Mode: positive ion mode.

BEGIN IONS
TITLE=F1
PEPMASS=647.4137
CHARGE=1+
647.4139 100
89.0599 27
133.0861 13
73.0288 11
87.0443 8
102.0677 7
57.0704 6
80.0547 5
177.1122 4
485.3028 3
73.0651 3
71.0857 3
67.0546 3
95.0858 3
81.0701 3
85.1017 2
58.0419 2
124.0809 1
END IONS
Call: Tentatively CCCCCCCCCCCCCCCC(=O)OCCOCCOCCOCCOCCOCCOCCOCCO or a related isomer (C32H64O10, [M+K]+). Another ion of the same compound would help confirm this. Confidence 0.53. Elutes at 8.2 min.
Peaks:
647.4139 C32H64KO10+ precursor
95.0858 C7H11+
89.0599 C4H9O2+
87.0443 C4H7O2+
85.1017 C6H13+
81.0701 C6H9+
73.0651 C4H9O+
73.0288 C3H5O2+
71.0857 C5H11+
67.0546 C5H7+
57.0704 C4H9+

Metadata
MS platform: Q Exactive
Run type: blank
Method: C18 RP-UHPLC Q Exactive positive
Study: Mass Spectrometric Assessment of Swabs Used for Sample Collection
Tags: Swab, metabolomics, GNPS, feces
Accession: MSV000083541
